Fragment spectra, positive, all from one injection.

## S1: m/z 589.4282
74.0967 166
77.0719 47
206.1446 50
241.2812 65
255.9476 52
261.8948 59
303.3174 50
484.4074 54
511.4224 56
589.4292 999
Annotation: The ion is C30H62NaO9+. This ion alone may not settle the call. RT = 10.9 min

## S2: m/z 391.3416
57.0705 74 C4H9+
71.0861 61 C5H11+
74.0971 144
75.1001 47
89.0602 999
107.0704 92 C4H11O3+
133.0861 278
151.0962 49 C6H15O4+
195.1228 265 C8H19O5+
340.2701 56
Annotation: Likely 2-[2-[2-(2-tetradecoxyethoxy)ethoxy]ethoxy]ethanol, CCCCCCCCCCCCCCOCCOCCOCCOCCO or a close isomer (C22H46O5, [M+H]+). Likely class: Organooxygen compounds. Confidence 0.70. RT = 10.9 min.
Structure candidates for C22H46O5 [M+H]+, most likely first: 2-[2-[2-(2-tetradecoxyethoxy)ethoxy]ethoxy]ethanol, CCCCCCCCCCCCCCOCCOCCOCCOCCO, p=0.70; none of these, p=0.30

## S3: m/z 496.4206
57.0706 159 C4H9+
71.0862 150 C5H11+
74.0971 137
85.1017 109 C6H13+
89.0602 999
133.0860 491
177.1121 105
239.1478 32
283.1745 74
303.3273 57
Annotation: Tentatively 3,6,9,12,15,18-Hexaoxadotriacontan-1-ol, CCCCCCCCCCCCCCOCCOCCOCCOCCOCCOCCO or a related isomer (C26H54O7, [M+NH4]+). Likely class: Organooxygen compounds. Confidence 0.58. RT = 10.9 min.
Structure candidates for C26H54O7 [M+NH4]+, most likely first: 3,6,9,12,15,18-Hexaoxadotriacontan-1-ol, CCCCCCCCCCCCCCOCCOCCOCCOCCOCCOCCO, p=0.58; none of these, p=0.42

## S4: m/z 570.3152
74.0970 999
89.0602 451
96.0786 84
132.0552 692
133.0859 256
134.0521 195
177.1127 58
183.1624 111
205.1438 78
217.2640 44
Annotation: Low-mass fragments fit 133.0859 C6H13O3+, 89.0602 C4H9O2+, 74.0970 C4H12N+. Often a marker: 133.0859 (polyethylene glycol unit), 89.0602 (polyethylene glycol unit); isomers are possible. No confident formula. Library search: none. RT = 10.9 min

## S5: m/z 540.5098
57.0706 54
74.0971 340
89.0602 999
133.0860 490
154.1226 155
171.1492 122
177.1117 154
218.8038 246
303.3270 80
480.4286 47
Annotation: Low-mass fragments fit 171.1492 C9H19N2O+, 133.0860 C6H13O3+, 89.0602 C4H9O2+, 74.0971 C4H12N+. Often a marker: 133.0860 (polyethylene glycol unit), 89.0602 (polyethylene glycol unit); isomers are possible. No confident formula. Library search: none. RT = 11.0 min

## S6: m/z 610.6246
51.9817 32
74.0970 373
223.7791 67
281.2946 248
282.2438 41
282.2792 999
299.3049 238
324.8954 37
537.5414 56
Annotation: Low-mass fragments fit 74.0970 C4H12N+. Ranked ion formulas (unconfirmed): C38H80N3O2+, score 0.44. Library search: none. RT = 11.0 min

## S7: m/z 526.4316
74.0970 474
82.9457 53
89.0602 999
133.0859 518
177.1123 77
283.0625 44
303.3153 91
303.3475 54
327.2026 54 C14H31O8+
516.8189 50
Annotation: Best ion formula, uncertain: C27H60NO8+. Likely class: Organooxygen compounds. Confidence 0.62. RT = 11.1 min

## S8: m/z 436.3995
57.0705 165 C4H9+
71.0862 65 C5H11+
73.0289 109 C3H5O2+
74.0971 999
85.1018 51 C6H13+
89.0602 128
133.0857 55
154.1229 113 C9H16NO+
172.1330 81 C9H18NO2+
245.0063 51
Annotation: The ion is C24H54NO5+. Likely class: Organooxygen compounds. A better scan would help confirm this. Confidence 0.97. RT = 11.1 min

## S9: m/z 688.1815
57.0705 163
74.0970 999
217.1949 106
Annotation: Low-mass fragments fit 74.0970 C4H12N+. Ranked ion formulas (unconfirmed): C39H30NO11+, score 0.18. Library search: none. RT = 11.1 min

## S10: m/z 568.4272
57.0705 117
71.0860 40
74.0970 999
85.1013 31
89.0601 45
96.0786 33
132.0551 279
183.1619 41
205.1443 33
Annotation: Low-mass fragments fit 74.0970 C4H12N+, 57.0705 C4H9+. No confident formula. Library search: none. RT = 11.1 min

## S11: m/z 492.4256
57.0707 74 C4H9+
66.0402 54
74.0969 999 C4H12N+
217.0510 263
217.0776 177
303.3403 87
336.0023 50
Annotation: Best ion formula, uncertain: C27H58NO6+. This ion alone may not settle the call. Confidence 0.70. RT = 11.1 min

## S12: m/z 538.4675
57.0705 132 C4H9+
74.0970 999
155.9156 49
218.2166 307
256.8161 47
274.7185 46
283.2845 56
303.3317 73
346.7421 56
371.0451 52
Annotation: Best ion formula, uncertain: C29H64NO7+. A better scan would help confirm this. Confidence 0.79. RT = 11.2 min

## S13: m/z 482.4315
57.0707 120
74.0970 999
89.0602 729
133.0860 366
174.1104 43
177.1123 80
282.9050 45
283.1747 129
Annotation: Low-mass fragments fit 133.0860 C6H13O3+, 89.0602 C4H9O2+, 74.0970 C4H12N+. Often a marker: 133.0860 (polyethylene glycol unit), 89.0602 (polyethylene glycol unit); isomers are possible. No confident formula. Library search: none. RT = 11.2 min

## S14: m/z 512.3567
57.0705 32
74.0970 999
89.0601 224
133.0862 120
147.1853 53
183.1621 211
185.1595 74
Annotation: Low-mass fragments fit 133.0862 C6H13O3+, 89.0601 C4H9O2+, 74.0970 C4H12N+. Often a marker: 89.0601 (polyethylene glycol unit); isomers are possible. Ranked ion formulas (unconfirmed): C28H50NO7+, score 0.23. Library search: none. RT = 11.2 min

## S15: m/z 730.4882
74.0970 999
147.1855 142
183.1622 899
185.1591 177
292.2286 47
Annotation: Low-mass fragments fit 74.0970 C4H12N+. Ranked ion formulas (unconfirmed): C42H68NO9+, score 0.34. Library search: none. RT = 11.3 min

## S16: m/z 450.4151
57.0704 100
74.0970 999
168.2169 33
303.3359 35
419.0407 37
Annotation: Low-mass fragments fit 74.0970 C4H12N+, 57.0704 C4H9+. No confident formula. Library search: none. RT = 11.3 min

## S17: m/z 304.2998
58.0658 275 C3H8N+
80.0501 118 C5H6N+
80.9482 43
82.9454 31
91.0547 733 C7H7+
129.9873 24
212.2373 333 C14H30N+ (C7H8 lost)
304.2995 999 precursor
Annotation: Tentatively Benzododecinium, CCCCCCCCCCCC[N+](C)(C)Cc1ccccc1 or a related isomer (C21H38N, [M]+). Confidence 0.69. RT = 11.4 min.
Structure candidates for C21H38N [M]+, most likely first: Benzododecinium, CCCCCCCCCCCC[N+](C)(C)Cc1ccccc1, p=0.69; Cetylpyridinium, CCCCCCCCCCCCCCCC[n+]1ccccc1, p=0.06; none of these, p=0.25

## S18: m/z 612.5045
57.0706 305 C4H9+
71.0862 284 C5H11+
73.0652 93 C4H9O+
74.0971 177
83.0859 68 C6H11+
85.1016 233 C6H13+
89.0602 999
133.0860 437
177.1116 85
217.8370 213
Annotation: Tentatively CCCCCCCCCCCCOCCOCCOCCOCCOCCOCCOCCOCCOCCCC or a related isomer (C32H66O9, [M+NH4]+). Likely class: Organooxygen compounds. Confidence 0.63. RT = 11.4 min.
Structure candidates for C32H66O9 [M+NH4]+, most likely first: CCCCCCCCCCCCOCCOCCOCCOCCOCCOCCOCCOCCOCCCC, p=0.63; CCCCCCCCCCCCCCCCOCCOCCOCCOCCOCCOCCOCCOCCO, p=0.04; none of these, p=0.33

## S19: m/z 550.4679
55.0550 100 C4H7+
57.0705 144 C4H9+
69.0705 251 C5H9+
71.0861 86 C5H11+
83.0861 235 C6H11+
89.0602 999
95.0859 101 C7H11+
97.1018 255 C7H13+
111.1170 88 C8H15+
133.0860 389
Annotation: Tentatively CCCCCCCCC=CCCCCCCCCOCCOCCOCCOCCOCCOCCO or a related isomer (C30H60O7, [M+NH4]+). Likely class: Organooxygen compounds. Confidence 0.63. RT = 11.4 min.
Structure candidates for C30H60O7 [M+NH4]+, most likely first: CCCCCCCCC=CCCCCCCCCOCCOCCOCCOCCOCCOCCO, p=0.63; none of these, p=0.37

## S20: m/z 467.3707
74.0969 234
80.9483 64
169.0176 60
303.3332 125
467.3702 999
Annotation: Best ion formula, uncertain: C26H52NaO5+. This ion alone may not settle the call. RT = 11.5 min

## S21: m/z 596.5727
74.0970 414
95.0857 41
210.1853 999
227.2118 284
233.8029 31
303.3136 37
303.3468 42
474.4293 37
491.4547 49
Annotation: Low-mass fragments fit 74.0970 C4H12N+. Ranked ion formulas (unconfirmed): C36H74N3O3+, score 0.20. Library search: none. RT = 11.6 min

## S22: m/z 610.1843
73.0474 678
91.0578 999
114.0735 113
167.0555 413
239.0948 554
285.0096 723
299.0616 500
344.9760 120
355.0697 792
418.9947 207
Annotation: Likely siloxane background ion. Confidence 0.95. RT = 11.6 min

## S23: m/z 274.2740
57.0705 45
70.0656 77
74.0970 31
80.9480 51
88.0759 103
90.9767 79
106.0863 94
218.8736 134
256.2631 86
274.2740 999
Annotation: The ion is C16H36NO2+. RT = 11.6 min

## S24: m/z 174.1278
73.0290 107
102.0917 108
118.0650 63 C8H8N+ (C4H8 lost)
132.0809 175 C9H10N+ (C3H6 lost)
144.0805 36 C10H10N+ (C2H6 lost)
145.0884 49 C10H11N+•
146.0962 26 C10H12N+ (C2H4 lost)
158.0963 22 C11H12N+ (CH4 lost)
159.1043 60 C11H13N+•
174.1277 999 precursor
Annotation: [M+H]+ of C12H15N, probably 2,2,4-Trimethyl-1,2-dihydroquinoline, CC1=CC(C)(C)Nc2ccccc21. Likely class: Quinolines and derivatives. Confidence 0.76. RT = 11.7 min.
Structure candidates for C12H15N [M+H]+, most likely first: 2,2,4-Trimethyl-1,2-dihydroquinoline, CC1=CC(C)(C)Nc2ccccc21, p=0.76; none of these, p=0.24

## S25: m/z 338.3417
55.0551 462 C4H7+
57.0706 885 C4H9+
69.0705 999 C5H9+
71.0861 543 C5H11+
81.0704 495 C6H9+
83.0860 967 C6H11+
95.0860 479 C7H11+
97.1016 811 C7H13+
111.1172 404 C8H15+
338.3427 442 precursor
Annotation: Likely formula C22H43NO ([M+H]+, ion C22H44NO+). Likely class: Fatty Acyls. Confidence 0.93. RT = 11.8 min

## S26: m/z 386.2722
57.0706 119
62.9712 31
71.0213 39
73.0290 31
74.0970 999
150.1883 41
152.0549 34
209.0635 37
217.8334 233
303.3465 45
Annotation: Ranked ion formulas (unconfirmed): C21H40NO3S+, score 0.55. Top candidate: [M+H]+ of C21H39NO3S. Under C21H40NO3S+: main product ions: 74.0970 C4H12N+, 57.0706 C4H9+. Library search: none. RT = 11.8 min

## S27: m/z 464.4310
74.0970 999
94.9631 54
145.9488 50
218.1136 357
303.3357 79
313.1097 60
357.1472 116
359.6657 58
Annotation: The ion is C26H58NO5+. Likely class: Organooxygen compounds. A better scan would help confirm this. Confidence 0.97. RT = 11.8 min

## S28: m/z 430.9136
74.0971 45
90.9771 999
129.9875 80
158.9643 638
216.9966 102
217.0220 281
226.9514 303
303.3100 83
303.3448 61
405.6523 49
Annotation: Probably not a sample metabolite as such: salt cluster ion, C6H6O12Na7+. Confidence 0.84. RT = 11.8 min

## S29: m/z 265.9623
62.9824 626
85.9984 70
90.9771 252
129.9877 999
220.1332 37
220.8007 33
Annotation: Likely inorganic or metal-containing ion. Confidence 0.80. RT = 11.8 min

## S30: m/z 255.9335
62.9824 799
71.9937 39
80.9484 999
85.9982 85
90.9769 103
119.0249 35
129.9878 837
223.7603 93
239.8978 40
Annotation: Likely inorganic or metal-containing ion. Confidence 0.80. RT = 11.8 min

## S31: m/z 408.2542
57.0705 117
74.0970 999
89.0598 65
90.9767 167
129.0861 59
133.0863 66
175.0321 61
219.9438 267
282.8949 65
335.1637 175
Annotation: Low-mass fragments fit 133.0863 C6H13O3+, 89.0598 C4H9O2+, 74.0970 C4H12N+, 57.0705 C4H9+. Ranked ion formulas (unconfirmed): C26H34NO3+, score 0.20. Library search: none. RT = 11.9 min

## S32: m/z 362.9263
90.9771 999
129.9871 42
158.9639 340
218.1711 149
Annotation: Probably not a sample metabolite as such: salt cluster ion, C5H5O10Na6+. Confidence 0.94. RT = 11.9 min

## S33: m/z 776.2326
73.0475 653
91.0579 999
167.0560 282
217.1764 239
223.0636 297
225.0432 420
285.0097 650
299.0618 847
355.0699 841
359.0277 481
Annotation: Likely siloxane background ion. Confidence 0.95. RT = 12.0 min

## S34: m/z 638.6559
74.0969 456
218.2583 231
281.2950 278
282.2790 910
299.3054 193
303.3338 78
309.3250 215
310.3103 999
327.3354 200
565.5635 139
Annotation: Low-mass fragments fit 74.0969 C4H12N+. No confident formula. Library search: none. RT = 12.0 min

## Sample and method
Source given for the study: environmental samples
Mass spectrometer: Q Exactive
Sample: material: seawater dissolved organic matter (PPL extract); setting: CTD cast seawater; method: LC-MS/MS positive mode, Q Exactive
Data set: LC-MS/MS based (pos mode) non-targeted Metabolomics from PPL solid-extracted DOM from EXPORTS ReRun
